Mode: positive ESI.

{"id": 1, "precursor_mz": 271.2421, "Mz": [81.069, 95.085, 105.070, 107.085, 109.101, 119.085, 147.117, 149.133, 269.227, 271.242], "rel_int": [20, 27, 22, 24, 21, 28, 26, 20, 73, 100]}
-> Ion formula C20H31+; adduct and structure open. It comes off at 17.8 min.

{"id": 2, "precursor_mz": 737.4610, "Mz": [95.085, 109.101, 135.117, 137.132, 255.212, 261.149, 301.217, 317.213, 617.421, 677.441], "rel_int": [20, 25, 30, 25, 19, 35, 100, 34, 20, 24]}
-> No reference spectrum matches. No confident formula. Small ions: 137.132 C10H17+, 109.101 C8H13+, 95.085 C7H11+. It comes off at 17.9 min.

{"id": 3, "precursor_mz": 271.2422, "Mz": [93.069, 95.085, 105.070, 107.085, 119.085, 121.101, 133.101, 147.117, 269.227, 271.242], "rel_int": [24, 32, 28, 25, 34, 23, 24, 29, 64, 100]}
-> Ion formula C20H31+; adduct and structure open. It comes off at 17.8 min.

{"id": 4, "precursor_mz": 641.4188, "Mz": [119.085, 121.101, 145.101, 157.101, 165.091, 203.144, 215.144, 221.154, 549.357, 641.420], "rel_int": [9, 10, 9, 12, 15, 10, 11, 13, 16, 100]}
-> Ion formula C42H57O5+; adduct and structure open. It comes off at 17.9 min.
Ranked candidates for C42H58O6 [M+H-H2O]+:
  Fucoxanthin, CC(=O)OC1CC(C)(C)C(=C=CC(C)=CC=CC(C)=CC=CC=C(C)C=CC=C(C)C(=O)CC23OC2(C)CC(O)CC3(C)C)C(C)(O)C1, p=0.23
  not listed, p=0.77

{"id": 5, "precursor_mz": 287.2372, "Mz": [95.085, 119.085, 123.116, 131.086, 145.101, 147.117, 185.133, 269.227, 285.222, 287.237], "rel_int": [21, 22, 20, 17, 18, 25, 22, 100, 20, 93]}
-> Ion formula C20H31O+; adduct and structure open. It comes off at 17.9 min.

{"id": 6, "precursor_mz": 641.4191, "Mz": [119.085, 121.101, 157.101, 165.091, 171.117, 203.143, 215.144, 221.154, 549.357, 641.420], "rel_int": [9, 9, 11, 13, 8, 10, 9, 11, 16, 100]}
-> Ion formula C42H57O5+; adduct and structure open. It comes off at 17.9 min.
Ranked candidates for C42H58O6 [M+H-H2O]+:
  Fucoxanthin, CC(=O)OC1CC(C)(C)C(=C=CC(C)=CC=CC(C)=CC=CC=C(C)C=CC=C(C)C(=O)CC23OC2(C)CC(O)CC3(C)C)C(C)(O)C1, p=0.23
  not listed, p=0.77

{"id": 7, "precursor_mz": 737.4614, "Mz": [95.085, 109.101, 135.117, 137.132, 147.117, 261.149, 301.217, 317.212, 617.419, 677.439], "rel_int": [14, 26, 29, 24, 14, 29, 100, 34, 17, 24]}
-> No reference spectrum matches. No confident formula. Mass differences fit C2H4O2 to 677.439. Small ions: 137.132 C10H17+, 109.101 C8H13+, 95.085 C7H11+. It comes off at 17.9 min.

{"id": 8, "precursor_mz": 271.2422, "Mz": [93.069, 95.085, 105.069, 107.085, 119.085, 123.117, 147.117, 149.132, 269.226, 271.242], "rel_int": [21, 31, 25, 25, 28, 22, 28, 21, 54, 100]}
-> Ion formula C20H31+; adduct and structure open. It comes off at 17.8 min.

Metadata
Source: Dictyota pulchella
Acquired on: impact II
Preparation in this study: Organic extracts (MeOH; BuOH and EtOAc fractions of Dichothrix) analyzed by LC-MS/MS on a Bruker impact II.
Study: Sea Urchin Feeding studies
Keywords: cyanobacteria, algae, sea urchin, molassamide, dictyol B
